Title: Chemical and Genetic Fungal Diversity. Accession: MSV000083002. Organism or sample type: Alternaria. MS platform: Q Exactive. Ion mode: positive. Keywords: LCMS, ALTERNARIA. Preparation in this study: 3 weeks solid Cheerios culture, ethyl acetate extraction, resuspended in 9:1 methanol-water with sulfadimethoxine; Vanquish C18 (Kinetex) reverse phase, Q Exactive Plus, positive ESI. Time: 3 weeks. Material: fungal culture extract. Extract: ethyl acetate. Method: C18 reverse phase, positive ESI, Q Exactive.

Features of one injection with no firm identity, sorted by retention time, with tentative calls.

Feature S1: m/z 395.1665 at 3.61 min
395.1646	37	C18H28NaO8+ (precursor)
377.2313	16
377.1558	21	C18H26NaO7+ loss of H2O
360.1488	16
359.2125	10
359.1455	100
341.2098	7
327.1942	13
309.1836	8
281.1888	4
276.1276	9
275.1247	89	C14H20NaO4+
273.1468	5
241.1217	30	C16H17O2+
213.1268	8	C15H17O+
205.1583	9	C14H21O+
187.1477	9	C14H19+
155.0699	5	C8H11O3+
145.1008	12	C11H13+
133.1008	5	C10H13+
125.0960	7	C8H13O+
125.0206	22	C4H6NaO3+
123.0437	26	C7H7O2+
119.0850	4	C9H11+
109.1010	9	C8H13+
107.0854	5	C8H11+
95.0490	9	C6H7O+
71.0490	6	C4H7O+
Result: C18H28NaO8+; most likely C18H28O8 as [M+Na]+. No structure assigned.

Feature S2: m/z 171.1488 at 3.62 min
171.1486	100	C9H19N2O+ (precursor)
154.0580	3
153.0905	4
153.0545	3
148.9765	18
148.0180	11
130.9660	6
130.0078	4
125.9606	4
125.0957	4	C8H13O+ loss of CH6N2
125.0593	7
120.0232	4
111.0801	4	C7H11O+ loss of C2H8N2
111.0437	5
109.1008	5	C8H13+ loss of CH6N2O
107.0853	3	C8H11+ loss of CH8N2O
102.0183	3
100.1118	7	C6H14N+ loss of C3H5NO
97.0646	3	C6H9O+ loss of C3H10N2
97.0073	5
89.0707	69	C3H9N2O+ loss of C6H10
83.0853	12	C6H11+ loss of C3H8N2O
81.0696	4	C6H9+ loss of C3H10N2O
72.0442	39	C3H6NO+ loss of C6H13N
69.0698	3	C5H9+
57.0700	5	C4H9+
55.0544	4	C4H7+
Result: [M+H]+ of C9H18N2O; best candidate, uncertain: 3-Cyclohexyl-1,1-dimethylurea, CN(C)C(=O)NC1CCCCC1.
Ranked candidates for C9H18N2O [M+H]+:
- 3-Cyclohexyl-1,1-dimethylurea, CN(C)C(=O)NC1CCCCC1 52%
- none of these 48%

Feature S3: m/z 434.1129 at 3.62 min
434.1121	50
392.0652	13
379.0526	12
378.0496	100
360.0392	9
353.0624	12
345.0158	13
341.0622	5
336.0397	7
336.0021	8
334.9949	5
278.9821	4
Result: Neutral losses: C3H6 to 392.0652, C4H8 to 378.0496.

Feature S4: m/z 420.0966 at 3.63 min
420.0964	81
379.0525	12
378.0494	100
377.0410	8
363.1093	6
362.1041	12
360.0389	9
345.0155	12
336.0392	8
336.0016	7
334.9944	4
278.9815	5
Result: Likely iron adduct ion: FeC18H24N2O6+.

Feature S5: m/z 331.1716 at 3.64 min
313.1172	4
271.1064	5
239.1243	11	C9H15N6O2+ loss of C3H8O3
225.1078	4
223.0932	15
211.0937	4	C7H11N6O2+
207.0983	32
193.0828	23
186.1119	24	C9H16NO3+
177.0878	47	C7H9N6+
165.0882	5	C6H9N6+
163.0722	100	C6H7N6+
Result: Best ion formula, uncertain: C12H23N6O5+.
Ranked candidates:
- COCN(COC)c1nc(NC=O)nc(N(COC)COC)n1 as [M+H]+ 8%
- COCN(CO)c1nc(N(CO)COC)nc(N(CO)COC)n1 as [M+H-H2O]+ 6%
- COCN(CO)c1nc(N(CO)CO)nc(N(COC)COC)n1 as [M+H-H2O]+ 3%
- none of these 83%

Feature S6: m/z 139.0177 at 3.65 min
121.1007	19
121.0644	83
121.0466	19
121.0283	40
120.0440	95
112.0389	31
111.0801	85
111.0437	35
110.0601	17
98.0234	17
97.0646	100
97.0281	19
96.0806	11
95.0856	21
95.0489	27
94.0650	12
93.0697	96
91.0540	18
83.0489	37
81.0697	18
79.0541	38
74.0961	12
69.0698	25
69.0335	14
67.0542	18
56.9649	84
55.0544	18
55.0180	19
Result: Fragments with one fitting formula: 55.0544 C4H7+.

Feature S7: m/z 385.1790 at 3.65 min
345.0569	9
343.1406	12
338.1611	10
337.1584	100	C12H22N6NaO4+ loss of CH4O2
323.1427	16	C11H20N6NaO4+ loss of C2H6O2
262.1093	5
261.1064	81	C8H15N5O5+•
245.1505	6	C12H17N6+
Result: Best ion formula, uncertain: C13H26N6NaO6+.
Ranked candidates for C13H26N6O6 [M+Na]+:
- COCN(COC)c1nc(N(CO)CO)nc(N(COC)COC)n1 32%
- COCN(CO)c1nc(N(CO)COC)nc(N(COC)COC)n1 12%
- none of these 56%

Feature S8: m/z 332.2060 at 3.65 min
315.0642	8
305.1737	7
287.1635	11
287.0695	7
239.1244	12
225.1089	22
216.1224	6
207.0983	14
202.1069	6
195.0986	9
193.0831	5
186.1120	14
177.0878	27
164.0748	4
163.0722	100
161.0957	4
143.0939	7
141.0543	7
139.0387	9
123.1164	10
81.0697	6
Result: Best ion formula, uncertain: C16H30NO6+. This ion alone may not settle the call. Some main peaks are unassigned, so the spectrum may be mixed.

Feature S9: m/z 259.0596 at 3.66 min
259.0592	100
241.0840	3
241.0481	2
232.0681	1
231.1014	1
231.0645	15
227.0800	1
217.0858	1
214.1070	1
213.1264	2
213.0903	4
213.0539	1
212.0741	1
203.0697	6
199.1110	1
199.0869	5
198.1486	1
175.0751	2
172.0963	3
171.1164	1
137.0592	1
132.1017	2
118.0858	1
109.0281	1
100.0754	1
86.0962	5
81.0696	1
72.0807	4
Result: Neutral losses: H2O to 241.0481, CO to 231.0645. Fragments with one fitting formula: 118.0858 C5H12NO2+, 109.0281 C6H5O2+, 100.0754 C5H10NO+, 72.0807 C4H10N+.

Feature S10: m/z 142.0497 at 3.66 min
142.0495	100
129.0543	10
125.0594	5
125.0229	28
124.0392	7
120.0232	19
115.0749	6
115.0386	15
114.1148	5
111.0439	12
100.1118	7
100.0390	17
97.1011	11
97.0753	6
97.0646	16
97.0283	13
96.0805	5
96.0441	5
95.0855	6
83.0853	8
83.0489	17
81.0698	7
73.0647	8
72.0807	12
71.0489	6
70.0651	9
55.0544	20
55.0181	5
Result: Ion formula C6H8NO3+; adduct and structure open.

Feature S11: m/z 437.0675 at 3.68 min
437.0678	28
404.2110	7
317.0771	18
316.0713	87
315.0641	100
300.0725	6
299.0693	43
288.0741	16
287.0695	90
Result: Ranked ion formulas (unconfirmed): C15H21N2O9S2+ (score 0.21, explains 83%).

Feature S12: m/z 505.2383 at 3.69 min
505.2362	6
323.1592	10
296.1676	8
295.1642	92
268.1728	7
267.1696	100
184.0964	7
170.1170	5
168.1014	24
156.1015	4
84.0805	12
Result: Ranked ion formulas (unconfirmed): C22H37N2O11+ (score 0.71, explains 86%); C23H41N2O6S2+ (score 0.19, explains 93%). Top candidate: [M+H]+ of C22H36N2O11. Assuming C22H37N2O11+: peaks explained: 323.1592 C16H23N2O5+, 295.1642 C15H23N2O4+, 267.1696 C14H23N2O3+, 184.0964 C9H14NO3+, 170.1170 C9H16NO2+, 168.1014 C9H14NO2+, 156.1015 C8H14NO2+, 84.0805 C5H10N+.

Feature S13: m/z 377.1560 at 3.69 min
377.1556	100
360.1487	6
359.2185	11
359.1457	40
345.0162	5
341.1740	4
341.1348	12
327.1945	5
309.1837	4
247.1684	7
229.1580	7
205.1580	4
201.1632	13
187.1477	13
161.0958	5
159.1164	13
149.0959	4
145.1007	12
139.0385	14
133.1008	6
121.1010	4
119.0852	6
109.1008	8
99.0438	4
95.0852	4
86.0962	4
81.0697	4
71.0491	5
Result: Neutral losses: H2O to 359.1457, 2 H2O to 341.1348. Fragments with one fitting formula: 159.1164 C12H15+, 149.0959 C10H13O+, 145.1007 C11H13+, 139.0385 C7H7O3+, 133.1008 C10H13+, 121.1010 C9H13+, 119.0852 C9H11+, 109.1008 C8H13+, 99.0438 C5H7O2+, 95.0852 C7H11+, 86.0962 C5H12N+, 81.0697 C6H9+, 71.0491 C4H7O+.

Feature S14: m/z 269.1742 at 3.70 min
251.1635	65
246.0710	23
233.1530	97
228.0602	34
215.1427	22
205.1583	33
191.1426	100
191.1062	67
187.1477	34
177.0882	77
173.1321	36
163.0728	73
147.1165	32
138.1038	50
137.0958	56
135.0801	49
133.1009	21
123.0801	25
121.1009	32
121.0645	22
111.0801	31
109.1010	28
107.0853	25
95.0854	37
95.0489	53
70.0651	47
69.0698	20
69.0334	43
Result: Neutral losses: H2O to 251.1635, 2 H2O to 233.1530, 3 H2O to 215.1427, CH2O2 + H2O to 205.1583. Fragments with one fitting formula: 147.1165 C11H15+, 137.0958 C9H13O+, 135.0801 C9H11O+, 133.1009 C10H13+, 123.0801 C8H11O+, 121.1009 C9H13+, 121.0645 C8H9O+, 111.0801 C7H11O+, 109.1010 C8H13+, 107.0853 C8H11+, 95.0854 C7H11+, 95.0489 C6H7O+, 70.0651 C4H8N+, 69.0698 C5H9+, 69.0334 C4H5O+. Often a marker: 70.0651 (proline immonium); isomers are possible.

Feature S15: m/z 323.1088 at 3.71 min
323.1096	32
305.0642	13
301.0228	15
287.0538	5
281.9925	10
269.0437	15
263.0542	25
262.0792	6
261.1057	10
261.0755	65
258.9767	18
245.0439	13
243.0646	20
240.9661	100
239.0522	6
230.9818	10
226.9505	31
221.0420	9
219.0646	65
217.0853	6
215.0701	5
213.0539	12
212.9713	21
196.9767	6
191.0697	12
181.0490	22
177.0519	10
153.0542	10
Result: Ion formula C14H20NaO7+; adduct and structure open. A better scan would help confirm this.

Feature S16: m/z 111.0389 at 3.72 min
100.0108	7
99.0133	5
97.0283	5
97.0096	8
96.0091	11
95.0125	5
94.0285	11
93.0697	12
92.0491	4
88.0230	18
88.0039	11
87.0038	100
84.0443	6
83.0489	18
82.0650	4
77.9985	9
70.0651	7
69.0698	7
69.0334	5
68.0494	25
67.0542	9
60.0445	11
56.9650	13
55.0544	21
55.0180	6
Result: Fragments with one fitting formula: 60.0445 C2H6NO+.

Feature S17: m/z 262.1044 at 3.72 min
262.1040	100	C12H17NNaO4+ (precursor)
245.0438	6
243.0647	10
233.0804	10
230.0782	6	C11H13NNaO3+ loss of CH4O
227.1089	5
219.0645	15
218.0891	5
217.0852	22
216.0173	22
215.0696	7
205.0854	10	C12H13O3+ loss of H4NNaO
198.0049	7
191.0697	8	C11H11O3+ loss of CH6NNaO
187.0751	5	C12H11O2+ loss of H6NNaO2
177.0905	12	C11H13O2+ loss of CH4NNaO2
168.1016	5	C9H14NO2+ loss of C3H3NaO2
165.0905	18	C10H13O2+ loss of C2H4NNaO2
149.0591	7	C9H9O2+
133.1006	4	C10H13+
124.0389	5	C6H6NO2+
123.0436	5	C7H7O2+
105.0695	3	C8H9+
95.0853	6	C7H11+
95.0489	6	C6H7O+
81.0696	5	C6H9+
67.0542	3	C5H7+
55.0181	4	C3H3O+
Result: C12H17NNaO4+; most likely C12H17NO4 as [M+Na]+. No structure assigned. A better scan would help confirm this.
Ranked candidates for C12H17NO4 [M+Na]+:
- Dihydroisoflavipucine, Cc1cc2c(c(=O)[nH]1)OC(C(O)CC(C)C)O2 14%
- none of these 86%

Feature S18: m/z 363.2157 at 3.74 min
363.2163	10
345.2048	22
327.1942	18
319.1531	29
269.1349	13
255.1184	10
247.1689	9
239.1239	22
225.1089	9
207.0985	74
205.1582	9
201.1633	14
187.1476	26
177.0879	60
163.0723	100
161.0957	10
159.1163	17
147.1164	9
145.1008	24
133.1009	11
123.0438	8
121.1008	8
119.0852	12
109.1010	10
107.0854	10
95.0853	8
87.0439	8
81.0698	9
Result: C21H31O5+; most likely C21H30O5 as [M+H]+. No structure assigned. Some main peaks are unassigned, so the spectrum may be mixed.

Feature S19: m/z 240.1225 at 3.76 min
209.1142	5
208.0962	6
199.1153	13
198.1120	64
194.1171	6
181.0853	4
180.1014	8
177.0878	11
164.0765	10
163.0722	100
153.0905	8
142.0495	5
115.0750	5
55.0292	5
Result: C12H18NO4+; most likely C12H17NO4 as [M+H]+. No structure assigned. Some main peaks are unassigned, so the spectrum may be mixed.
